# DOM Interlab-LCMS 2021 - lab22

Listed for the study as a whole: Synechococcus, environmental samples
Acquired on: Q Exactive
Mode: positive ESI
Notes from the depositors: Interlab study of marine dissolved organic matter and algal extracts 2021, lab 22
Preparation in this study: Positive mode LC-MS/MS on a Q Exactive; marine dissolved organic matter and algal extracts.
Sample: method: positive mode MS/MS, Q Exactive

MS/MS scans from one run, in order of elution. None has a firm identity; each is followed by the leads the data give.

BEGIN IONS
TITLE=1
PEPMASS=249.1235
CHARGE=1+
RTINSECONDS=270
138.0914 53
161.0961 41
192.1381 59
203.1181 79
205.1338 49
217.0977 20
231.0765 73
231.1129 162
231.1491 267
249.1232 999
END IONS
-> Mass differences fit H2O to 231.1129, CO2 to 205.1338, CH2O2 to 203.1181. Peaks explained: 231.1129 C13H15N2O2+, 205.1338 C12H17N2O+, 203.1181 C12H15N2O+, 138.0914 C8H12NO+. Ion formula C13H17N2O3+; adduct and structure open.

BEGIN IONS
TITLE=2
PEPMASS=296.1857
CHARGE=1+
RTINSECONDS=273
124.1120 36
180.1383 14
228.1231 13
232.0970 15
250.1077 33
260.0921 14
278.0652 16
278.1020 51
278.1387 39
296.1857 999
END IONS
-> Mass differences fit C5H8 to 228.1231. Main product ions: 228.1231 C11H18NO4+, 180.1383 C11H18NO+, 124.1120 C8H14N+. Ion formula probably C16H26NO4+.

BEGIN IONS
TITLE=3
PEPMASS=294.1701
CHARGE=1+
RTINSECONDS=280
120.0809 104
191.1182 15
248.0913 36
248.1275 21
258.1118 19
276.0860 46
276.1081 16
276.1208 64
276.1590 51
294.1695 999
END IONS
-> Mass differences fit H2O to 276.1590, C2H6O to 248.1275. Fragments: 276.1590 C16H22NO3+, 248.1275 C14H18NO3+, 120.0809 C8H10N+. Ion formula probably C16H24NO4+.

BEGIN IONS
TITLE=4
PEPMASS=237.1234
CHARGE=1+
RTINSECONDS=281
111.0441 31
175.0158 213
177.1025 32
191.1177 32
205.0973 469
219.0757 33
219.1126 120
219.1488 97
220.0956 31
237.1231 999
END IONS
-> Mass differences fit H2O to 219.1126, CH4O to 205.0973. Fragments: 219.1126 C12H15N2O2+, 205.0973 C11H13N2O2+. Likely formula C12H16N2O3 ([M+H]+, ion C12H17N2O3+).

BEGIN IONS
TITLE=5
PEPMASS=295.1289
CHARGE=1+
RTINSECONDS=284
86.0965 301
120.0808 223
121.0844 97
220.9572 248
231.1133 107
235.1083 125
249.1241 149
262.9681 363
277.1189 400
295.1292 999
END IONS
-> Mass differences fit H2O to 277.1189, CH2O2 to 249.1241, C2H4O2 to 235.1083, CH2O2 + H2O to 231.1133. Peaks explained: 277.1189 C14H17N2O4+, 120.0808 C8H10N+, 86.0965 C5H12N+. Likely formula C14H18N2O5 ([M+H]+, ion C14H19N2O5+).
Ranked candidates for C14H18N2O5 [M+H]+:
- 0.13 NC(=O)CCC(NC(Cc1ccccc1)C(=O)O)C(=O)O
- 0.07 Aspartame, COC(=O)C(Cc1ccccc1)NC(=O)C(N)CC(=O)O
- 0.80 something else

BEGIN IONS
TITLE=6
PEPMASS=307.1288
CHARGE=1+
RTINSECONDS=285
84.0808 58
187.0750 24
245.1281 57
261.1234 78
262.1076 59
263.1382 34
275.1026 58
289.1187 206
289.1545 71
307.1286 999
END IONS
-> Mass differences fit H2O to 289.1187, CH4O to 275.1026, CH3NO to 262.1076, CH2O2 to 261.1234. Fragment formulas: 289.1187 C15H17N2O4+, 262.1076 C14H16NO4+, 261.1234 C14H17N2O3+. Likely formula C15H18N2O5 ([M+H]+, ion C15H19N2O5+).

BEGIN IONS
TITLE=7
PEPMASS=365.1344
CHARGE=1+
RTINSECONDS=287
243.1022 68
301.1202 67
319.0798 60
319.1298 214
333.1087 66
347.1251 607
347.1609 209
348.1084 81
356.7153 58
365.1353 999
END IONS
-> Mass differences fit NH3 to 348.1084, H2O to 347.1251, CH4O to 333.1087, CH2O2 to 319.1298. Ion formula probably C17H21N2O7+. This scan alone may not settle the call.

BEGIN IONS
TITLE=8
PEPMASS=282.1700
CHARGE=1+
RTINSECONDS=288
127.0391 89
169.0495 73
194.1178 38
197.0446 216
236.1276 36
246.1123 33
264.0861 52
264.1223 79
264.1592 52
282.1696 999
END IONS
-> Mass differences fit H2O to 264.1592, C2H6O to 236.1276. Fragments: 264.1592 C15H22NO3+, 236.1276 C13H18NO3+, 194.1178 C11H16NO2+, 169.0495 C8H9O4+, 127.0391 C6H7O3+. Ion formula probably C15H24NO4+.

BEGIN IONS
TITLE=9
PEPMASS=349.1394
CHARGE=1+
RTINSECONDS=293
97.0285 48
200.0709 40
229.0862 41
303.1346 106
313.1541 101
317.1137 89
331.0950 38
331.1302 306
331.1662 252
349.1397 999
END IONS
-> Mass differences fit H2O to 331.1302, CH4O to 317.1137, CH2O2 to 303.1346. Assigned ions: 317.1137 C16H17N2O5+, 303.1346 C16H19N2O4+, 97.0285 C5H5O2+. Likely formula C17H20N2O6 ([M+H]+, ion C17H21N2O6+).

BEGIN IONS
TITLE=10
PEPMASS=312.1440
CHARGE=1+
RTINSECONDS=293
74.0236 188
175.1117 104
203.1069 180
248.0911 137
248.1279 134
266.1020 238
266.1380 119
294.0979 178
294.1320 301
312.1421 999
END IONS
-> Mass differences fit CH2O2 to 266.1380, C2H6O to 266.1020, CH2O2 + H2O to 248.1279. Fragments with one fitting formula: 74.0236 C2H4NO2+.

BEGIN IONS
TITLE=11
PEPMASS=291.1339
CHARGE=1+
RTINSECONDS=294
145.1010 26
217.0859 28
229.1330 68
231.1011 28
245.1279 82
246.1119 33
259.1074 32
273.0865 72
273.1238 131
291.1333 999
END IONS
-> Mass differences fit H2O to 273.1238, CH4O to 259.1074, CH3NO to 246.1119, CH2O2 to 245.1279. Assigned ions: 273.1238 C15H17N2O3+, 245.1279 C14H17N2O2+. Likely formula C15H18N2O4 ([M+H]+, ion C15H19N2O4+).

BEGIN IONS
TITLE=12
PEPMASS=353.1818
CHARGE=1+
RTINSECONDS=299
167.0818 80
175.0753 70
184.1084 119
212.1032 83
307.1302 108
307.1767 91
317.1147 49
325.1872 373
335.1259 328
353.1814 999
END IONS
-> Mass differences fit CO to 325.1872, CH2O2 to 307.1767. Fragments with one fitting formula: 167.0818 C8H11N2O2+.

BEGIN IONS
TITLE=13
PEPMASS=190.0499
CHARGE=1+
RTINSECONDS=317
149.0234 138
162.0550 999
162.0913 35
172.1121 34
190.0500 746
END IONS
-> Mass differences fit CO to 162.0550. Main product ions: 162.0550 C9H8NO2+, 149.0234 C8H5O3+. Tentatively Kynurenic acid, O=C(O)c1cc(=O)c2ccccc2[nH]1 (C10H7NO3, [M+H]+).
Ranked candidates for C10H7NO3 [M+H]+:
- 0.60 Kynurenic acid, O=C(O)c1cc(=O)c2ccccc2[nH]1
- 0.05 8-hydroxy-2-quinolinecarboxylic acid, O=C(O)c1ccc2cccc(O)c2n1
- 0.35 something else

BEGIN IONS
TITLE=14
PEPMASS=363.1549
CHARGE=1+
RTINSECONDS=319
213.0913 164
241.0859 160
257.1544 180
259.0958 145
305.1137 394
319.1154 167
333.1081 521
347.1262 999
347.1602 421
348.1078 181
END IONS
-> No annotation.

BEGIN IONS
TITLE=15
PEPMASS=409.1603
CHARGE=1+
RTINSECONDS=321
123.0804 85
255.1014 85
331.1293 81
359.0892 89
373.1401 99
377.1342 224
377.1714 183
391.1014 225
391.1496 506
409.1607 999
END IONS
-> Mass differences fit H2O to 391.1496, CH4O to 377.1342, 2 H2O to 373.1401. Assigned ions: 391.1496 C19H23N2O7+, 377.1342 C18H21N2O7+. Ion formula probably C19H25N2O8+.

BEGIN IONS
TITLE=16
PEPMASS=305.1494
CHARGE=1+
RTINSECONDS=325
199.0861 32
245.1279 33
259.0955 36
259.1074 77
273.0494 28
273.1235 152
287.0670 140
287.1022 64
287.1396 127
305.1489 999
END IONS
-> Mass differences fit H2O to 287.1396, CH4O to 273.1235, C2H6O to 259.1074, C2H4O2 to 245.1279. Fragments: 287.1396 C16H19N2O3+, 273.1235 C15H17N2O3+, 259.1074 C14H15N2O3+. Likely formula C16H20N2O4 ([M+H]+, ion C16H21N2O4+).

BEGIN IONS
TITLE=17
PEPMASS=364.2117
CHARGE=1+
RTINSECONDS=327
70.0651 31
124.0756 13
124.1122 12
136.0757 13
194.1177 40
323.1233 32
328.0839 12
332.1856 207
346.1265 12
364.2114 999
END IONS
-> Mass differences fit CH4O to 332.1856. Peaks explained: 332.1856 C19H26NO4+, 194.1177 C11H16NO2+, 136.0757 C8H10NO+, 70.0651 C4H8N+. Likely formula C20H29NO5 ([M+H]+, ion C20H30NO5+).

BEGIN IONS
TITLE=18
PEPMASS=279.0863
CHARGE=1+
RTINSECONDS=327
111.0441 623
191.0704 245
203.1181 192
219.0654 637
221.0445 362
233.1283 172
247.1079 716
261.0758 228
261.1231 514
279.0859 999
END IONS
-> Mass differences fit H2O to 261.0758, C2H4O2 to 219.0654. Assigned ions: 221.0445 C11H9O5+, 219.0654 C12H11O4+, 111.0441 C6H7O2+. Ion formula C14H15O6+; adduct and structure open.

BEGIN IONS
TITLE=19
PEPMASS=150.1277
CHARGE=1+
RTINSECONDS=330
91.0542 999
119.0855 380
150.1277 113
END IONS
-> Mass differences fit CH5N to 119.0855, C3H9N to 91.0542. Fragments: 119.0855 C9H11+, 91.0542 C7H7+. Ion formula C10H16N+; adduct and structure open. Class: Benzene and substituted derivatives.

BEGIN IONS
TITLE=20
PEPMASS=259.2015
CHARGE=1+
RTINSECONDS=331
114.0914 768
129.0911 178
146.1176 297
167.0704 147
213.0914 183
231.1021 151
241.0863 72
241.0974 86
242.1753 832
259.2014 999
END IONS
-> Mass differences fit NH3 to 242.1753. Main product ions: 242.1753 C13H24NO3+, 146.1176 C7H16NO2+, 114.0914 C6H12NO+. Likely formula C13H26N2O3 ([M+H]+, ion C13H27N2O3+).
Ranked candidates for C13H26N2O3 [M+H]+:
- 0.11 methyl 6-(6-aminohexanoylamino)hexanoate, COC(=O)CCCCCNC(=O)CCCCCN (in silico)
- 0.89 something else

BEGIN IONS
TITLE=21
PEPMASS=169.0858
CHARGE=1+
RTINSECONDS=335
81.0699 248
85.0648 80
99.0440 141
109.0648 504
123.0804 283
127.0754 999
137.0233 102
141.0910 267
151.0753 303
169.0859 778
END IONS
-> Mass differences fit H2O to 151.0753, C2H2O to 127.0754, CH2O2 to 123.0804, C2H4O2 to 109.0648. Ion formula C9H13O3+; adduct and structure open. This scan alone may not settle the call.

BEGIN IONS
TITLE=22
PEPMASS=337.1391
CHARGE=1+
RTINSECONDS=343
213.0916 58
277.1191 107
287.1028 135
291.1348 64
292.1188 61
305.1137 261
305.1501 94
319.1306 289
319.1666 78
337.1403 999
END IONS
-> Mass differences fit CH4O to 305.1137, CH3NO to 292.1188, CH2O2 to 291.1348, C2H4O2 to 277.1191. Assigned ions: 305.1137 C15H17N2O5+, 287.1028 C15H15N2O4+, 277.1191 C14H17N2O4+. Ion formula C16H21N2O6+; adduct and structure open.

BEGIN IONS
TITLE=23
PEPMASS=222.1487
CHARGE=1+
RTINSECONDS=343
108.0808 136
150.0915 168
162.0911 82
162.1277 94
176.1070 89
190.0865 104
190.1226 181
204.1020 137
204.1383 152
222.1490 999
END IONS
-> Mass differences fit H2O to 204.1383, CH4O to 190.1226, C2H6O to 176.1070, C2H4O2 to 162.1277. Ion formula C13H20NO2+; adduct and structure open. This scan alone may not settle the call.

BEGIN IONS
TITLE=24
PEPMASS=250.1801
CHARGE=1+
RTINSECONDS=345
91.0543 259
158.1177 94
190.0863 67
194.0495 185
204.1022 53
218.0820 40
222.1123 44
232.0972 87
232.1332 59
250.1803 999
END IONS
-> Main product ions: 158.1177 C8H16NO2+, 91.0543 C7H7+. Ion formula C15H24NO2+; adduct and structure open.

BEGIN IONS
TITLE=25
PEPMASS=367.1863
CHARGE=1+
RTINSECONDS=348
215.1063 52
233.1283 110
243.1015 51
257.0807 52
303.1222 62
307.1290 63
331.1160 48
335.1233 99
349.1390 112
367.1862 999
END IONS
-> Ion formula probably C18H27N2O6+. The call may need more than this one scan.

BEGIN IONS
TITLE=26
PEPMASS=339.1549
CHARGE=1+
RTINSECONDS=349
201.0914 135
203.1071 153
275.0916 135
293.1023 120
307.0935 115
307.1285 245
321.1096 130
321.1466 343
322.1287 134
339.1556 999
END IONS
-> Mass differences fit NH3 to 322.1287, CH4O to 307.1285. Ion formula probably C16H23N2O6+.

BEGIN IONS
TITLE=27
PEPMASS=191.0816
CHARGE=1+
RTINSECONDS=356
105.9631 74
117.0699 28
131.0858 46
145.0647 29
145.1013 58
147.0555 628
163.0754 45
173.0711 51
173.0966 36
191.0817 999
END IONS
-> Assigned ions: 173.0711 C10H9N2O+, 147.0555 C8H7N2O+, 117.0699 C9H9+. Likely formula C10H10N2O2 ([M+H]+, ion C10H11N2O2+).
Ranked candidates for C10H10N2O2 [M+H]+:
- 0.10 3-(2-Hydroxyethyl)quinazolin-4(3H)-one, O=c1c2ccccc2ncn1CCO
- 0.05 2-[(1S)-1-hydroxyethyl]-1H-quinazolin-4-one, CC(O)c1nc(O)c2ccccc2n1
- 0.85 something else

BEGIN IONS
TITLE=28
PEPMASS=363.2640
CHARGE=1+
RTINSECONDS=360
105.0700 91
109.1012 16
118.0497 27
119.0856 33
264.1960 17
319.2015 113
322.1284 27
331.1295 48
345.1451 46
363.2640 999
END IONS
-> Fragments with one fitting formula: 119.0856 C9H11+, 118.0497 C4H8NO3+, 109.1012 C8H13+, 105.0700 C8H9+.

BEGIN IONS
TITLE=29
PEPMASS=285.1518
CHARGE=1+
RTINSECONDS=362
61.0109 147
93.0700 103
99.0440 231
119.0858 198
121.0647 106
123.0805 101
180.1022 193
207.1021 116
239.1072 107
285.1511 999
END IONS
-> Fragments: 119.0858 C9H11+, 99.0440 C5H7O2+, 61.0109 C2H5S+. Ion formula probably C15H25O3S+.

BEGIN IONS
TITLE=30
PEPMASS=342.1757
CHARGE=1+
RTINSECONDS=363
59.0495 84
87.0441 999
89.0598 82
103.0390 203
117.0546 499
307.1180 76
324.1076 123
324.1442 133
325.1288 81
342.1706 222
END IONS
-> Main product ions: 117.0546 C5H9O3+, 103.0390 C4H7O3+, 87.0441 C4H7O2+, 59.0495 C3H7O+. Ion formula probably C13H28NO9+.
